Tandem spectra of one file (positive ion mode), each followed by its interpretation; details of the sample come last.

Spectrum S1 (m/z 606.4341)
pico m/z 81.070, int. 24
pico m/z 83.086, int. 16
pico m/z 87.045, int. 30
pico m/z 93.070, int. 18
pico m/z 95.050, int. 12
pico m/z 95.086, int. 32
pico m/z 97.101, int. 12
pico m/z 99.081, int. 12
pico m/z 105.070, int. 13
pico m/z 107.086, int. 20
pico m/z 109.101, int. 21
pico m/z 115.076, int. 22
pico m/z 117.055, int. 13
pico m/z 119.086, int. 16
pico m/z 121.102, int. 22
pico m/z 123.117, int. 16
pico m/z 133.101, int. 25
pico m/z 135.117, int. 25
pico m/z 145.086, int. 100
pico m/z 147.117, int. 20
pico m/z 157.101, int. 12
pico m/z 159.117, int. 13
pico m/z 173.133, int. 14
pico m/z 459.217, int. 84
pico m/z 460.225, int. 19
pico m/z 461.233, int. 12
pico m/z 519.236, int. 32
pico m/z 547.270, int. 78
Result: Low-mass fragments fit 173.133 C13H17+, 157.101 C12H13+, 147.117 C11H15+, 145.086 C7H13O3+, 135.117 C10H15+, 133.101 C10H13+, 123.117 C9H15+, 121.102 C9H13+, 119.086 C9H11+, 117.055 C5H9O3+, 115.076 C6H11O2+, 109.101 C8H13+, 107.086 C8H11+, 105.070 C8H9+, 99.081 C6H11O+, 97.101 C7H13+, 95.086 C7H11+, 95.050 C6H7O+, 93.070 C7H9+, 83.086 C6H11+, 81.070 C6H9+. Eluted at 696 s.

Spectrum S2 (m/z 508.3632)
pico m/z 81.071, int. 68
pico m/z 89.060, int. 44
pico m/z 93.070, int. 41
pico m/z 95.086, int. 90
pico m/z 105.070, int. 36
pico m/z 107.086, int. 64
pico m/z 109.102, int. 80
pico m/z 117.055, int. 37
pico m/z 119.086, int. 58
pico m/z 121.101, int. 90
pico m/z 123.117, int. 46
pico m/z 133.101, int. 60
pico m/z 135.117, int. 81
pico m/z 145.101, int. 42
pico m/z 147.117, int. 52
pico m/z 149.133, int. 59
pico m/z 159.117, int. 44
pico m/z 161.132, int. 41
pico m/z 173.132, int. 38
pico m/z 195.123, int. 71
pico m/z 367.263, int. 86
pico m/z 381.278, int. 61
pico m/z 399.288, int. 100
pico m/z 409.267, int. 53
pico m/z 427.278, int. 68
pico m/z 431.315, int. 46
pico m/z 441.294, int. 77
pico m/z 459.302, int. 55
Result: Low-mass fragments fit 173.132 C13H17+, 161.132 C12H17+, 159.117 C12H15+, 149.133 C11H17+, 147.117 C11H15+, 145.101 C11H13+, 135.117 C10H15+, 133.101 C10H13+, 123.117 C9H15+, 121.101 C9H13+, 119.086 C9H11+, 117.055 C5H9O3+, 109.102 C8H13+, 107.086 C8H11+, 105.070 C8H9+, 95.086 C7H11+, 93.070 C7H9+, 89.060 C4H9O2+. Formula candidates: C29H50NO6+ (score 0.44, explains 65%). Eluted at 688 s.

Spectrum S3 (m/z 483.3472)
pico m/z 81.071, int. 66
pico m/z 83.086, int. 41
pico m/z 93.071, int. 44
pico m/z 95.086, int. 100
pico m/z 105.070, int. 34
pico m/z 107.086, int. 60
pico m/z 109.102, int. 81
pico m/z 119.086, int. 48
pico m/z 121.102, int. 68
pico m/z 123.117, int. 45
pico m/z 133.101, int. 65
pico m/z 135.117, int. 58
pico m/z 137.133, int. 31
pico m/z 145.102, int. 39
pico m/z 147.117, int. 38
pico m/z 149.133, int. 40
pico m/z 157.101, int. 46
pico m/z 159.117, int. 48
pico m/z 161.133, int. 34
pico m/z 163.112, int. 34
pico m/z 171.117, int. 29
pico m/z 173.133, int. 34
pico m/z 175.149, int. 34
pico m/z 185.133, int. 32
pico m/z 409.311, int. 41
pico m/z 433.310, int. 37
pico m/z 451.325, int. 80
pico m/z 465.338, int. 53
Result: Mass differences fit H2O to 465.338. Low-mass fragments fit 173.133 C13H17+, 171.117 C13H15+, 163.112 C11H15O+, 161.133 C12H17+, 159.117 C12H15+, 157.101 C12H13+, 149.133 C11H17+, 147.117 C11H15+, 145.102 C11H13+, 137.133 C10H17+, 135.117 C10H15+, 133.101 C10H13+, 123.117 C9H15+, 121.102 C9H13+, 119.086 C9H11+, 109.102 C8H13+, 107.086 C8H11+, 105.070 C8H9+, 95.086 C7H11+. Eluted at 700 s.

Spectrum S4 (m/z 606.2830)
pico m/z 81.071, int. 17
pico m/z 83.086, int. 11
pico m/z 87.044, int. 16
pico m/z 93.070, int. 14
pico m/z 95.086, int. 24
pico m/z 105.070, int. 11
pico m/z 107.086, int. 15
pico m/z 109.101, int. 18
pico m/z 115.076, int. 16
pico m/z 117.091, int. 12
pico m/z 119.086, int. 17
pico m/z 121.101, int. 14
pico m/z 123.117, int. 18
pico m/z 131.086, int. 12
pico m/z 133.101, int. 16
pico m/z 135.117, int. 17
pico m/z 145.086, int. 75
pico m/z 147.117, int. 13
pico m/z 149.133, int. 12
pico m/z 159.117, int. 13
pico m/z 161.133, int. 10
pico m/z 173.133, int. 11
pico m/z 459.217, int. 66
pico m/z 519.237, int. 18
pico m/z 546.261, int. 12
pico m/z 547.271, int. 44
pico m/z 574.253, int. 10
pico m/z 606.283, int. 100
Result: Low-mass fragments fit 173.133 C13H17+, 161.133 C12H17+, 159.117 C12H15+, 149.133 C11H17+, 147.117 C11H15+, 145.086 C7H13O3+, 135.117 C10H15+, 133.101 C10H13+, 131.086 C10H11+, 123.117 C9H15+, 121.101 C9H13+, 119.086 C9H11+, 117.091 C6H13O2+, 115.076 C6H11O2+, 109.101 C8H13+, 107.086 C8H11+, 105.070 C8H9+, 95.086 C7H11+, 93.070 C7H9+, 87.044 C4H7O2+. Eluted at 696 s.

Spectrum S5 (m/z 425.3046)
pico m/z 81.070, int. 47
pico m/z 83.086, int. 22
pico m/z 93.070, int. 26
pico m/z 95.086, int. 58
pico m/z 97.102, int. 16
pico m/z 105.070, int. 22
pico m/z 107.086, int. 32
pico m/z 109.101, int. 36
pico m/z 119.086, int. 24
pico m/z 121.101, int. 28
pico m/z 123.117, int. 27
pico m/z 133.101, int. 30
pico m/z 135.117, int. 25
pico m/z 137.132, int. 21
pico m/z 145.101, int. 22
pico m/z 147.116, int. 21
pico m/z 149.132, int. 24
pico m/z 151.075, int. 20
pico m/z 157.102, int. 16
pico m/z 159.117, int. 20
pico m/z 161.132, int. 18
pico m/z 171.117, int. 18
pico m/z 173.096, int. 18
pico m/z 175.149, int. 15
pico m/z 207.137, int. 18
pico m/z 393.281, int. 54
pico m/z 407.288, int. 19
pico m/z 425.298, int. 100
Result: Low-mass fragments fit 171.117 C13H15+, 159.117 C12H15+, 157.102 C12H13+, 149.132 C11H17+, 145.101 C11H13+, 137.132 C10H17+, 135.117 C10H15+, 133.101 C10H13+, 123.117 C9H15+, 121.101 C9H13+, 119.086 C9H11+, 109.101 C8H13+, 107.086 C8H11+, 105.070 C8H9+, 97.102 C7H13+, 95.086 C7H11+, 93.070 C7H9+, 81.070 C6H9+. Eluted at 694 s.

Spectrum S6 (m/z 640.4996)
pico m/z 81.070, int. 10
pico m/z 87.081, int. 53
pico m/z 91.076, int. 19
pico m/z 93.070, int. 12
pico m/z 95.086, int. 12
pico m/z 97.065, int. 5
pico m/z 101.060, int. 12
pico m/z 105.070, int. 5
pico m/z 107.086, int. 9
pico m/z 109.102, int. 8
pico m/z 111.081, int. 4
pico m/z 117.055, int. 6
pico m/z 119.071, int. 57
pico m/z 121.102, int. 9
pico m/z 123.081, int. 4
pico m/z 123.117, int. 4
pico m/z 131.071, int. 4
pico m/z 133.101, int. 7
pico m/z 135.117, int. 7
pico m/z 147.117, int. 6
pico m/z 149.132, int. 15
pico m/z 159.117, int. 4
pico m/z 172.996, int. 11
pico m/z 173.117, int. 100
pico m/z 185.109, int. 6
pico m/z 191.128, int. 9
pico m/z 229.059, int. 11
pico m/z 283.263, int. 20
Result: Low-mass fragments fit 173.117 C9H17O3+, 149.132 C11H17+, 147.117 C11H15+, 135.117 C10H15+, 133.101 C10H13+, 121.102 C9H13+, 119.071 C5H11O3+, 117.055 C5H9O3+, 107.086 C8H11+, 101.060 C5H9O2+, 95.086 C7H11+, 93.070 C7H9+, 91.076 C4H11O2+, 87.081 C5H11O+. Formula candidates: C33H70NO10+ (score 0.33, explains 89%). Eluted at 687 s.

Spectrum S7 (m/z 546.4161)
pico m/z 81.070, int. 14 C6H9+
pico m/z 93.070, int. 17 C7H9+
pico m/z 95.086, int. 22 C7H11+
pico m/z 105.070, int. 58 C8H9+
pico m/z 107.086, int. 15 C8H11+
pico m/z 109.102, int. 21 C8H13+
pico m/z 113.096, int. 14 C7H13O+
pico m/z 119.049, int. 10 C8H7O+
pico m/z 119.086, int. 10 C9H11+
pico m/z 121.101, int. 17 C9H13+
pico m/z 123.117, int. 12 C9H15+
pico m/z 133.101, int. 31 C10H13+
pico m/z 135.117, int. 16 C10H15+
pico m/z 137.133, int. 16 C10H17+
pico m/z 141.091, int. 10 C8H13O2+
pico m/z 145.101, int. 16 C11H13+
pico m/z 147.117, int. 11 C11H15+
pico m/z 149.132, int. 12 C11H17+
pico m/z 151.112, int. 26 C10H15O+
pico m/z 157.101, int. 30 C12H13+
pico m/z 161.132, int. 10 C12H17+
pico m/z 175.112, int. 100 C12H15O+
pico m/z 195.174, int. 11 C13H23O+
pico m/z 219.174, int. 33 C15H23O+
pico m/z 237.185, int. 86 C15H25O2+
pico m/z 255.195, int. 9 C15H27O3+
pico m/z 493.369, int. 16 C33H49O3+ (2 H2O + NH3 lost)
pico m/z 511.383, int. 14
Result: C33H56NO5+; most likely C33H52O5 as [M+NH4]+. No structure assigned. Eluted at 689 s.

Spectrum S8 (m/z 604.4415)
pico m/z 79.055, int. 13 C6H7+
pico m/z 81.071, int. 26 C6H9+
pico m/z 91.055, int. 15 C7H7+
pico m/z 93.070, int. 100 C7H9+
pico m/z 95.049, int. 8 C6H7O+
pico m/z 95.086, int. 18 C7H11+
pico m/z 105.070, int. 13 C8H9+
pico m/z 107.086, int. 50 C8H11+
pico m/z 109.102, int. 11 C8H13+
pico m/z 115.076, int. 6 C6H11O2+
pico m/z 117.055, int. 7 C5H9O3+
pico m/z 117.091, int. 7 C6H13O2+
pico m/z 119.086, int. 13 C9H11+
pico m/z 121.101, int. 40 C9H13+
pico m/z 123.117, int. 7 C9H15+
pico m/z 131.070, int. 16 C6H11O3+
pico m/z 133.101, int. 16 C10H13+
pico m/z 135.117, int. 10 C10H15+
pico m/z 145.101, int. 8 C11H13+
pico m/z 147.117, int. 27 C11H15+
pico m/z 149.133, int. 83 C11H17+
pico m/z 159.117, int. 7 C12H15+
pico m/z 161.133, int. 7 C12H17+
pico m/z 171.117, int. 5 C13H15+
pico m/z 189.164, int. 22 C14H21+
pico m/z 427.306, int. 6 C24H43O6+
pico m/z 572.415, int. 6 C31H58NO8+ (CH4O lost)
pico m/z 604.436, int. 11 C32H62NO9+ (precursor)
Result: Ion formula probably C32H62NO9+. Eluted at 683 s.

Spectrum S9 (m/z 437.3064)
pico m/z 81.071, int. 31 C6H9+
pico m/z 83.086, int. 14 C6H11+
pico m/z 93.070, int. 19 C7H9+
pico m/z 95.086, int. 38 C7H11+
pico m/z 105.070, int. 17 C8H9+
pico m/z 107.086, int. 22 C8H11+
pico m/z 109.102, int. 39 C8H13+
pico m/z 119.086, int. 22 C9H11+
pico m/z 121.101, int. 27 C9H13+
pico m/z 123.117, int. 24 C9H15+
pico m/z 133.101, int. 21 C10H13+
pico m/z 135.117, int. 23 C10H15+
pico m/z 137.132, int. 11 C10H17+
pico m/z 145.101, int. 11 C11H13+
pico m/z 147.117, int. 16 C11H15+
pico m/z 149.096, int. 11 C10H13O+
pico m/z 149.133, int. 18 C11H17+
pico m/z 157.101, int. 11 C12H13+
pico m/z 159.117, int. 16 C12H15+
pico m/z 161.132, int. 17 C12H17+
pico m/z 163.148, int. 12 C12H19+
pico m/z 173.133, int. 14 C13H17+
pico m/z 175.148, int. 11 C13H19+
pico m/z 187.148, int. 14 C14H19+
pico m/z 201.164, int. 11 C15H21+
pico m/z 377.289, int. 12
pico m/z 405.283, int. 75
pico m/z 437.307, int. 100 C29H41O3+ (precursor)
Result: Ion formula probably C29H41O3+. A better scan would help confirm this. Eluted at 684 s.

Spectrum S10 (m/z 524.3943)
pico m/z 81.070, int. 71 C6H9+
pico m/z 83.086, int. 37 C6H11+
pico m/z 89.060, int. 53
pico m/z 93.070, int. 46 C7H9+
pico m/z 95.086, int. 100 C7H11+
pico m/z 105.070, int. 39 C8H9+
pico m/z 107.086, int. 70 C8H11+
pico m/z 109.101, int. 96 C8H13+
pico m/z 119.086, int. 45 C9H11+
pico m/z 121.101, int. 69 C9H13+
pico m/z 123.117, int. 56 C9H15+
pico m/z 133.101, int. 54 C10H13+
pico m/z 135.117, int. 63 C10H15+
pico m/z 137.133, int. 38 C10H17+
pico m/z 147.117, int. 50 C11H15+
pico m/z 149.133, int. 62 C11H17+
pico m/z 157.086, int. 90 C8H13O3+
pico m/z 161.133, int. 47 C12H17+
pico m/z 163.148, int. 41 C12H19+
pico m/z 239.147, int. 42
pico m/z 383.294, int. 62
pico m/z 393.279, int. 43 C27H37O2+
pico m/z 397.310, int. 46 C27H41O2+
pico m/z 415.322, int. 65 C27H43O3+
pico m/z 425.305, int. 70 C28H41O3+ (C2H13NO3 lost)
pico m/z 443.316, int. 67 C28H43O4+ (C2H11NO2 lost)
pico m/z 457.328, int. 74
pico m/z 475.342, int. 51 C29H47O5+ (CH7NO lost)
Result: Ion formula probably C30H54NO6+. Eluted at 695 s.

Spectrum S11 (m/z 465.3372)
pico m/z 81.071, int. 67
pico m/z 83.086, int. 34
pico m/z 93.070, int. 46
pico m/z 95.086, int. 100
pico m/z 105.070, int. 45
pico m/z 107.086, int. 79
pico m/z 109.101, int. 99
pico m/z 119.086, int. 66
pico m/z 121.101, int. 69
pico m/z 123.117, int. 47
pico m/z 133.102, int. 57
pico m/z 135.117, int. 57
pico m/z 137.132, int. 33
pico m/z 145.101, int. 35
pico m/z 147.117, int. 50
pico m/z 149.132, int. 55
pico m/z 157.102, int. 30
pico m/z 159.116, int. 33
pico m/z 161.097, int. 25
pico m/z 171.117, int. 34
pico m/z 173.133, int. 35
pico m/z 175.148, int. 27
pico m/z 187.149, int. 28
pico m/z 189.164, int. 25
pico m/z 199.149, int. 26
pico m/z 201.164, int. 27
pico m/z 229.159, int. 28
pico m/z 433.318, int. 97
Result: Low-mass fragments fit 173.133 C13H17+, 171.117 C13H15+, 159.116 C12H15+, 157.102 C12H13+, 149.132 C11H17+, 147.117 C11H15+, 145.101 C11H13+, 137.132 C10H17+, 135.117 C10H15+, 133.102 C10H13+, 123.117 C9H15+, 121.101 C9H13+, 119.086 C9H11+, 109.101 C8H13+, 107.086 C8H11+, 105.070 C8H9+, 95.086 C7H11+, 93.070 C7H9+. Eluted at 698 s.

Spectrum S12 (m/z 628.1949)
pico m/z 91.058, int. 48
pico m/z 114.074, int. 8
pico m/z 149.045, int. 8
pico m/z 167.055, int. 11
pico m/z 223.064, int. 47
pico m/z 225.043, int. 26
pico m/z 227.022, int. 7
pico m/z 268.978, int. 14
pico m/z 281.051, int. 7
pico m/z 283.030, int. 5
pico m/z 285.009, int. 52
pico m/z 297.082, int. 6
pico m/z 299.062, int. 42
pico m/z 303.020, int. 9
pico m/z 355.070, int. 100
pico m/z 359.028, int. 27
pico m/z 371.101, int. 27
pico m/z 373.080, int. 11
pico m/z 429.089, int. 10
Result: Reads as siloxane background ion. Eluted at 685 s.

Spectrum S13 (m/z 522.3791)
pico m/z 81.071, int. 76 C6H9+
pico m/z 83.086, int. 32 C6H11+
pico m/z 93.070, int. 42 C7H9+
pico m/z 95.086, int. 100 C7H11+
pico m/z 105.070, int. 38 C8H9+
pico m/z 107.086, int. 46 C8H11+
pico m/z 109.102, int. 80 C8H13+
pico m/z 119.086, int. 43 C9H11+
pico m/z 121.101, int. 70 C9H13+
pico m/z 123.117, int. 34 C9H15+
pico m/z 125.097, int. 38 C8H13O+
pico m/z 133.101, int. 49 C10H13+
pico m/z 135.117, int. 89 C10H15+
pico m/z 145.101, int. 36 C11H13+
pico m/z 147.117, int. 48 C11H15+
pico m/z 149.132, int. 45 C11H17+
pico m/z 159.116, int. 44 C12H15+
pico m/z 161.133, int. 41 C12H17+
pico m/z 173.133, int. 35 C13H17+
pico m/z 187.148, int. 34 C14H19+
pico m/z 381.278, int. 64
pico m/z 395.295, int. 41 C27H39O2+
pico m/z 409.273, int. 37 C27H37O3+
pico m/z 413.301, int. 77
pico m/z 423.283, int. 56
pico m/z 441.297, int. 59
pico m/z 455.306, int. 45
pico m/z 473.316, int. 50
Result: C30H52NO6+; most likely C30H48O6 as [M+NH4]+. No structure assigned. Eluted at 702 s.

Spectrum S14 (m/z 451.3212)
pico m/z 81.070, int. 32 C6H9+
pico m/z 83.086, int. 15 C6H11+
pico m/z 93.070, int. 15 C7H9+
pico m/z 95.086, int. 47 C7H11+
pico m/z 97.102, int. 12 C7H13+
pico m/z 105.070, int. 13 C8H9+
pico m/z 107.086, int. 32 C8H11+
pico m/z 109.101, int. 35 C8H13+
pico m/z 119.086, int. 23 C9H11+
pico m/z 121.101, int. 33 C9H13+
pico m/z 123.117, int. 24 C9H15+
pico m/z 133.101, int. 19 C10H13+
pico m/z 135.117, int. 23 C10H15+
pico m/z 145.101, int. 14 C11H13+
pico m/z 147.117, int. 20 C11H15+
pico m/z 149.095, int. 14 C10H13O+
pico m/z 149.133, int. 21 C11H17+
pico m/z 157.101, int. 14 C12H13+
pico m/z 159.117, int. 17 C12H15+
pico m/z 161.096, int. 12 C11H13O+
pico m/z 161.132, int. 14 C12H17+
pico m/z 163.148, int. 15 C12H19+
pico m/z 187.148, int. 13 C14H19+
pico m/z 201.165, int. 12 C15H21+
pico m/z 377.284, int. 46 C27H37O+ (C3H6O2 lost)
pico m/z 419.297, int. 51
pico m/z 433.309, int. 15 C30H41O2+ (H2O lost)
pico m/z 451.322, int. 100 C30H43O3+ (precursor)
Result: Ion formula probably C30H43O3+. Eluted at 699 s.

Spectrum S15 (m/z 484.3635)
pico m/z 81.070, int. 23 C6H9+
pico m/z 93.070, int. 13 C7H9+
pico m/z 95.086, int. 33 C7H11+
pico m/z 107.086, int. 21 C8H11+
pico m/z 109.101, int. 25 C8H13+
pico m/z 117.055, int. 100 C5H9O3+
pico m/z 121.101, int. 20 C9H13+
pico m/z 123.117, int. 16 C9H15+
pico m/z 133.101, int. 17 C10H13+
pico m/z 135.117, int. 21 C10H15+
pico m/z 145.086, int. 20 C7H13O3+
pico m/z 145.101, int. 16 C11H13+
pico m/z 147.117, int. 19 C11H15+
pico m/z 149.133, int. 17 C11H17+
pico m/z 159.117, int. 13 C12H15+
pico m/z 161.132, int. 13 C12H17+
pico m/z 173.133, int. 13 C13H17+
pico m/z 325.252, int. 19
pico m/z 343.263, int. 50
pico m/z 353.247, int. 21 C24H33O2+
pico m/z 357.279, int. 25 C24H37O2+
pico m/z 371.258, int. 24 C24H35O3+
pico m/z 375.289, int. 60 C24H39O3+
pico m/z 385.272, int. 35
pico m/z 403.284, int. 33 C25H39O4+ (C2H11NO2 lost)
pico m/z 407.316, int. 16 C25H43O4+ (C2H7NO2 lost)
pico m/z 417.297, int. 30
pico m/z 453.321, int. 15 C26H45O6+ (CH5N lost)
Result: C27H50NO6+; most likely C27H46O6 as [M+NH4]+. No structure assigned. A better scan would help confirm this. Eluted at 680 s.

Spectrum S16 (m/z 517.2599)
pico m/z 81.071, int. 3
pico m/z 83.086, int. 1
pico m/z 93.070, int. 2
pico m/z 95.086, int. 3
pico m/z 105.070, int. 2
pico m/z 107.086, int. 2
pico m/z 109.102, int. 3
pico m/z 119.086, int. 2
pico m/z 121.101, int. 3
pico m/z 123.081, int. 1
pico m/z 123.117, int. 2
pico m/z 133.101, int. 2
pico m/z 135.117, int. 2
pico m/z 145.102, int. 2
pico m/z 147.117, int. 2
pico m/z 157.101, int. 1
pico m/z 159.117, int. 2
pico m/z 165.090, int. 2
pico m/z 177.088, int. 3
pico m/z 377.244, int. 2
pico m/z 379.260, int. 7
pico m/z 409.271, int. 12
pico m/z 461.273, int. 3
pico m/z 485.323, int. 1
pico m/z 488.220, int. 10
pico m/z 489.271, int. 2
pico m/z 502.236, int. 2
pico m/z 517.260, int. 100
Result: Low-mass fragments fit 159.117 C12H15+, 157.101 C12H13+, 147.117 C11H15+, 145.102 C11H13+, 135.117 C10H15+, 133.101 C10H13+, 123.117 C9H15+, 123.081 C8H11O+, 121.101 C9H13+, 119.086 C9H11+, 109.102 C8H13+, 107.086 C8H11+, 105.070 C8H9+, 95.086 C7H11+, 93.070 C7H9+, 83.086 C6H11+. Eluted at 689 s.

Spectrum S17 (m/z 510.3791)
pico m/z 81.071, int. 40 C6H9+
pico m/z 83.086, int. 31 C6H11+
pico m/z 89.060, int. 100
pico m/z 93.070, int. 30 C7H9+
pico m/z 95.086, int. 56 C7H11+
pico m/z 107.086, int. 36 C8H11+
pico m/z 109.102, int. 50 C8H13+
pico m/z 117.055, int. 55 C5H9O3+
pico m/z 119.086, int. 22 C9H11+
pico m/z 121.101, int. 36 C9H13+
pico m/z 133.086, int. 47
pico m/z 133.101, int. 29 C10H13+
pico m/z 135.117, int. 39 C10H15+
pico m/z 147.117, int. 32 C11H15+
pico m/z 149.132, int. 30 C11H17+
pico m/z 157.086, int. 25 C8H13O3+
pico m/z 161.133, int. 24 C12H17+
pico m/z 351.270, int. 23
pico m/z 369.279, int. 55
pico m/z 379.263, int. 24 C26H35O2+
pico m/z 383.293, int. 38
pico m/z 397.272, int. 25
pico m/z 401.305, int. 76 C26H41O3+
pico m/z 411.288, int. 59
pico m/z 429.299, int. 56 C27H41O4+ (C2H11NO2 lost)
pico m/z 433.331, int. 22 C27H45O4+ (C2H7NO2 lost)
pico m/z 443.312, int. 57
pico m/z 461.324, int. 34
Result: C29H52NO6+; most likely C29H48O6 as [M+NH4]+. No structure assigned. Eluted at 687 s.

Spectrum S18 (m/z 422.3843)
pico m/z 81.070, int. 9 C6H9+
pico m/z 83.086, int. 6 C6H11+
pico m/z 85.102, int. 20 C6H13+
pico m/z 89.060, int. 100
pico m/z 95.086, int. 11 C7H11+
pico m/z 97.102, int. 7 C7H13+
pico m/z 107.071, int. 7 C4H11O3+
pico m/z 107.086, int. 9 C8H11+
pico m/z 109.102, int. 10 C8H13+
pico m/z 111.117, int. 4 C8H15+
pico m/z 117.055, int. 7 C5H9O3+
pico m/z 119.086, int. 5 C9H11+
pico m/z 121.101, int. 7 C9H13+
pico m/z 123.117, int. 7 C9H15+
pico m/z 133.086, int. 38
pico m/z 135.117, int. 7 C10H15+
pico m/z 149.132, int. 4 C11H17+
pico m/z 151.097, int. 8 C6H15O4+
pico m/z 161.133, int. 4 C12H17+
pico m/z 177.113, int. 8
pico m/z 195.123, int. 42 C8H19O5+
pico m/z 286.027, int. 5
pico m/z 341.249, int. 5
pico m/z 345.279, int. 7
pico m/z 355.262, int. 8
pico m/z 373.272, int. 5
pico m/z 405.357, int. 30 C23H49O5+ (NH3 lost)
pico m/z 422.379, int. 32
Result: [M+NH4]+ of C23H48O5; a weak lead is 2-[2-[2-(2-pentadecoxyethoxy)ethoxy]ethoxy]ethanol, CCCCCCCCCCCCCCCOCCOCCOCCOCCO or something close to it. Eluted at 690 s.
Ranked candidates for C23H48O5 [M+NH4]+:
2-[2-[2-(2-pentadecoxyethoxy)ethoxy]ethoxy]ethanol, CCCCCCCCCCCCCCCOCCOCCOCCOCCO: 0.52
not listed: 0.48

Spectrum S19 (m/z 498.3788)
pico m/z 81.070, int. 41 C6H9+
pico m/z 93.070, int. 22 C7H9+
pico m/z 95.086, int. 57 C7H11+
pico m/z 107.086, int. 29 C8H11+
pico m/z 109.101, int. 44 C8H13+
pico m/z 121.101, int. 43 C9H13+
pico m/z 123.117, int. 32 C9H15+
pico m/z 133.101, int. 25 C10H13+
pico m/z 135.117, int. 42 C10H15+
pico m/z 137.132, int. 21 C10H17+
pico m/z 145.086, int. 100 C7H13O3+
pico m/z 145.101, int. 20 C11H13+
pico m/z 147.117, int. 27 C11H15+
pico m/z 149.132, int. 24 C11H17+
pico m/z 159.117, int. 20 C12H15+
pico m/z 163.148, int. 23 C12H19+
pico m/z 217.159, int. 28 C15H21O+
pico m/z 339.268, int. 26
pico m/z 357.278, int. 70
pico m/z 367.263, int. 28 C25H35O2+
pico m/z 371.295, int. 28 C25H39O2+
pico m/z 385.274, int. 34 C25H37O3+
pico m/z 389.304, int. 86 C25H41O3+
pico m/z 399.286, int. 44
pico m/z 417.299, int. 54 C26H41O4+ (C2H11NO2 lost)
pico m/z 421.330, int. 23
pico m/z 431.311, int. 36
pico m/z 449.315, int. 21
Result: C28H52NO6+; most likely C28H48O6 as [M+NH4]+. No structure assigned. Eluted at 694 s.

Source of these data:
Source given for the study: environmental samples
Instrument: Q Exactive
Preparation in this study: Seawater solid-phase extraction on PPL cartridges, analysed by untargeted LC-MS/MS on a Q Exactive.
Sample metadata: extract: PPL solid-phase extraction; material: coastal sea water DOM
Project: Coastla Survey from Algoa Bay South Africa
